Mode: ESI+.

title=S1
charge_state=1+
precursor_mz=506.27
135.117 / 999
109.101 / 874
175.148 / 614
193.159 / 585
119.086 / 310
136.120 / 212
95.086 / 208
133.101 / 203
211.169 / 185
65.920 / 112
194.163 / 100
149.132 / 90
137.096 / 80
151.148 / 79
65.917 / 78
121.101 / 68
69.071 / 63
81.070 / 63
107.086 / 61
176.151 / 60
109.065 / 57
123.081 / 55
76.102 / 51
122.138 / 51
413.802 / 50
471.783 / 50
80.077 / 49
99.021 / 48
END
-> Fragments with one fitting formula: 149.132 C11H17+, 137.096 C9H13O+, 123.081 C8H11O+, 119.086 C9H11+, 109.101 C8H13+, 109.065 C7H9O+, 107.086 C8H11+, 95.086 C7H11+, 81.070 C6H9+. It comes off at 132 s.

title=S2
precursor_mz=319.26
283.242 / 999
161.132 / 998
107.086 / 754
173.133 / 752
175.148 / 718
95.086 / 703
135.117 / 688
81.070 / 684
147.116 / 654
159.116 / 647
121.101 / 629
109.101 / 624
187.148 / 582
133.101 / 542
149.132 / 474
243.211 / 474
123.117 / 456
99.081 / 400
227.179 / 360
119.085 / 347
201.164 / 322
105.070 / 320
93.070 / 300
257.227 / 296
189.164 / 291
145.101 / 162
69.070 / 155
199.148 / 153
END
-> Fragments with one fitting formula: 123.117 C9H15+, 119.085 C9H11+, 109.101 C8H13+, 107.086 C8H11+, 105.070 C8H9+, 99.081 C6H11O+, 95.086 C7H11+, 93.070 C7H9+, 81.070 C6H9+, 69.070 C5H9+. It comes off at 347 s.

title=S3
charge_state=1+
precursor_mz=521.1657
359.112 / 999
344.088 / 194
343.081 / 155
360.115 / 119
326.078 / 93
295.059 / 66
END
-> No confident match or formula. It comes off at 182 s.

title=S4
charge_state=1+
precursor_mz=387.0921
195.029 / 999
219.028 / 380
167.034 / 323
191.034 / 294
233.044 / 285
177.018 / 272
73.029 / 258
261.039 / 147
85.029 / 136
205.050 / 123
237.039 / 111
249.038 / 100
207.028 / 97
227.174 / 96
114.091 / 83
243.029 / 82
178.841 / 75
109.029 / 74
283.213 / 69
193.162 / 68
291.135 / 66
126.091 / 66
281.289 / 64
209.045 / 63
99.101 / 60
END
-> Fragments with one fitting formula: 114.091 C6H12NO+, 85.029 C4H5O2+, 73.029 C3H5O2+. It comes off at 68 s.

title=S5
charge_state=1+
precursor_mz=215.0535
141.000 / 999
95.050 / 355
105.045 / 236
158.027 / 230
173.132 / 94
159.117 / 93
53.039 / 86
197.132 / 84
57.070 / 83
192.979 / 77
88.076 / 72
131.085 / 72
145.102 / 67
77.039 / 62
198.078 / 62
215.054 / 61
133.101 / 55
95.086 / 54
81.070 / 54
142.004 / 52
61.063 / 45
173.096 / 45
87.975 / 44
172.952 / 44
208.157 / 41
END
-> Fragments with one fitting formula: 105.045 C6H5N2+, 77.039 C6H5+, 57.070 C4H9+. It comes off at 311 s.

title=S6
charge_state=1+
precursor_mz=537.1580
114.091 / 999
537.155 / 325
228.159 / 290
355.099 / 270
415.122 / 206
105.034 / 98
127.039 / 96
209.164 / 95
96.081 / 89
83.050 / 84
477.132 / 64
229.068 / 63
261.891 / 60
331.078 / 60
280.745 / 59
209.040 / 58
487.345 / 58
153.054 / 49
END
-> Fragments with one fitting formula: 127.039 C6H7O3+, 114.091 C6H12NO+, 96.081 C6H10N+, 83.050 C5H7O+. It comes off at 157 s.

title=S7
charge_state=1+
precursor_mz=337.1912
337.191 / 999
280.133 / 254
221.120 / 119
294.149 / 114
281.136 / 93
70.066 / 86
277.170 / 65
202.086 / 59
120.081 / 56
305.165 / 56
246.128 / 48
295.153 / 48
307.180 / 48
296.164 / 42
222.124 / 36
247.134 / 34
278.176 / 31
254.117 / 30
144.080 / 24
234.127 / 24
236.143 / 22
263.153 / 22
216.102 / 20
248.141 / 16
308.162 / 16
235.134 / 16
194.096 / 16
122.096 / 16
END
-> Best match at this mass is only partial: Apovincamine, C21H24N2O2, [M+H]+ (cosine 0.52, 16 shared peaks). Fragments with one fitting formula: 144.080 C10H10N+, 122.096 C8H12N+, 120.081 C8H10N+, 70.066 C4H8N+. Often a marker: 120.081 (phenylalanine immonium), 70.066 (proline immonium); isomers are possible. It comes off at 164 s.

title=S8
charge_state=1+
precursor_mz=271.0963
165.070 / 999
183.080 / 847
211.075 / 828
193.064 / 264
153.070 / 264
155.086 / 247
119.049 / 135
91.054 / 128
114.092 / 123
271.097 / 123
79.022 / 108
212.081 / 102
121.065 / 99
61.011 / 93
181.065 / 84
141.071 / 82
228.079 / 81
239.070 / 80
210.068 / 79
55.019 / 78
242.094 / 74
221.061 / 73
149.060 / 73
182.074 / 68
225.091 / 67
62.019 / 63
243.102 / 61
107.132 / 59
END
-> Fragments with one fitting formula: 155.086 C12H11+, 121.065 C8H9O+, 114.092 C6H12NO+, 91.054 C7H7+. It comes off at 105 s.

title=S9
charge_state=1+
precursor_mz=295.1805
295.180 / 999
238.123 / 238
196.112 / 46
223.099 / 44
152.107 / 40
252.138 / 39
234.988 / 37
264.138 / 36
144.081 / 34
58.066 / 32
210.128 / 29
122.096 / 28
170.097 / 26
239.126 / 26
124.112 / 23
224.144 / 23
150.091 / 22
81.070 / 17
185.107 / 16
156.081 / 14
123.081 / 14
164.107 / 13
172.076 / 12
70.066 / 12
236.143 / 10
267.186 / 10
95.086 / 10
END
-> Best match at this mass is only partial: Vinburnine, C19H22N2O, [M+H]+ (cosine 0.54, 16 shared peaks). Fragments with one fitting formula: 170.097 C12H12N+, 164.107 C10H14NO+, 156.081 C11H10N+, 150.091 C9H12NO+, 144.081 C10H10N+, 124.112 C8H14N+, 123.081 C8H11O+, 122.096 C8H12N+, 81.070 C6H9+. It comes off at 132 s.

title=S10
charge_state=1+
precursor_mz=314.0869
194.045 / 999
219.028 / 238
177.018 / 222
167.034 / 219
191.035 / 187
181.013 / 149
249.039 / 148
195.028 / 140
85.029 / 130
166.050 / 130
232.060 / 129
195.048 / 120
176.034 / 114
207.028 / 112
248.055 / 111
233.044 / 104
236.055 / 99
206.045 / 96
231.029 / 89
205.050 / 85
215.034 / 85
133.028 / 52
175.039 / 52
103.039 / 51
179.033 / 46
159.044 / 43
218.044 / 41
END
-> Fragments with one fitting formula: 166.050 C8H8NO3+, 103.039 C4H7O3+, 85.029 C4H5O2+. It comes off at 57 s.

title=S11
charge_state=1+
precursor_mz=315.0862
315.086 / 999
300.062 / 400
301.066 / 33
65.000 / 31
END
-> No annotation. It comes off at 259 s.

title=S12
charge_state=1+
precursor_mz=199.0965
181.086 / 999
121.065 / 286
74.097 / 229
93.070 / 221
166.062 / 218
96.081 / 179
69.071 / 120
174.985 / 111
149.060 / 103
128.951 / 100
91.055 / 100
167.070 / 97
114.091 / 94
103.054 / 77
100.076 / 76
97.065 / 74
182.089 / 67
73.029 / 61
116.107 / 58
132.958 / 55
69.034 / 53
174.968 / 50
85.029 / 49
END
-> Fragments with one fitting formula: 121.065 C8H9O+, 97.065 C6H9O+, 96.081 C6H10N+, 93.070 C7H9+, 91.055 C7H7+, 73.029 C3H5O2+, 69.071 C5H9+, 69.034 C4H5O+. It comes off at 81 s.

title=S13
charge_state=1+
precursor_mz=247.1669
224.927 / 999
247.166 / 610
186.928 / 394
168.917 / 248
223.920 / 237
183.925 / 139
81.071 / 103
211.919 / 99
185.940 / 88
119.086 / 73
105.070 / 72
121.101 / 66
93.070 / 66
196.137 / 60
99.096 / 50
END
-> Fragments with one fitting formula: 93.070 C7H9+. It comes off at 248 s.

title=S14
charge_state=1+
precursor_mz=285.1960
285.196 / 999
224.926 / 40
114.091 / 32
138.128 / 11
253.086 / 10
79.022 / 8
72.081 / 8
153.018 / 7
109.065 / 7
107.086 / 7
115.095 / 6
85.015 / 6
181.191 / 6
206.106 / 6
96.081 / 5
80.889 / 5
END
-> Fragments with one fitting formula: 138.128 C9H16N+, 114.091 C6H12NO+, 109.065 C7H9O+, 107.086 C8H11+, 96.081 C6H10N+, 72.081 C4H10N+. It comes off at 115 s.

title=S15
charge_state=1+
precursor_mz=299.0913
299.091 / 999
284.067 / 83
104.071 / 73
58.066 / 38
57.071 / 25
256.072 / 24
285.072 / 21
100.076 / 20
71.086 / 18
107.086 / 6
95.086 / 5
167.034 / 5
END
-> Fragments with one fitting formula: 104.071 C4H10NO2+, 100.076 C5H10NO+, 95.086 C7H11+, 71.086 C5H11+. It comes off at 316 s.

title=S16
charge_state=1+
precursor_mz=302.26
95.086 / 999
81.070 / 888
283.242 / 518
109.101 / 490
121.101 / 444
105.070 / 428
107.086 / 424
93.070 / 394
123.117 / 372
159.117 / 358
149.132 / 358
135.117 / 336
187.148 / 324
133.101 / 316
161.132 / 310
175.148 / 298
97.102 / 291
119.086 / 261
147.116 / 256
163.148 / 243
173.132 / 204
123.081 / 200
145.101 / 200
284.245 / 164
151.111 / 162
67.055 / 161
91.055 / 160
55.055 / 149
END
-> Fragments with one fitting formula: 173.132 C13H17+, 163.148 C12H19+, 161.132 C12H17+, 159.117 C12H15+, 149.132 C11H17+, 145.101 C11H13+, 123.117 C9H15+, 119.086 C9H11+, 109.101 C8H13+, 107.086 C8H11+, 105.070 C8H9+, 97.102 C7H13+, 95.086 C7H11+, 93.070 C7H9+, 91.055 C7H7+, 81.070 C6H9+, 67.055 C5H7+. Often a marker: 91.055 (benzyl or tropylium); isomers are possible. It comes off at 282 s.

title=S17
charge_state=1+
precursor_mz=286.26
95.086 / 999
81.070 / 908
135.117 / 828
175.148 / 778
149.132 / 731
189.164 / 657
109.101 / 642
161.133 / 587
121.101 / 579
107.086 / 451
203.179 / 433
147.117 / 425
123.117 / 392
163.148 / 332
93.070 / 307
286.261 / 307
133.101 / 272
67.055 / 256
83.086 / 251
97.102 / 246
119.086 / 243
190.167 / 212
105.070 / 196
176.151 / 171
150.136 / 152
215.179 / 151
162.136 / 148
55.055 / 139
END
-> Best ion formula, uncertain: C21H33+. The selected precursor is its M+1 isotope peak. It comes off at 322 s.

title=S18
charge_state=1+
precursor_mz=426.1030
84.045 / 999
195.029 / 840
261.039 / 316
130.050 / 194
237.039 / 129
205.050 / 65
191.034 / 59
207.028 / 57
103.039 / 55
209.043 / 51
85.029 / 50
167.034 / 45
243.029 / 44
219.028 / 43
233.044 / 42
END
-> Fragments with one fitting formula: 130.050 C5H8NO3+, 103.039 C4H7O3+, 85.029 C4H5O2+, 84.045 C4H6NO+. Often a marker: 84.045 (glutamate or glutamine fragment); isomers are possible. It comes off at 70 s.

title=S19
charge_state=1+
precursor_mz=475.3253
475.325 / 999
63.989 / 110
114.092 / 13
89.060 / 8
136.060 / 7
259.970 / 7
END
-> Fragments with one fitting formula: 114.092 C6H12NO+, 89.060 C4H9O2+. It comes off at 123 s.

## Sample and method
Organism or sample type: Euphorbiaceae
Acquired on: Q-Exactive Plus
Preparation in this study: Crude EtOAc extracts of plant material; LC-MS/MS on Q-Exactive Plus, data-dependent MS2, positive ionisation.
Material: plant crude extract
Extract: ethyl acetate
Method: Q-Exactive Plus, ddMS2, positive mode
Setting: New Caledonia
Title: New Caledonian Euphorbiaceae part2
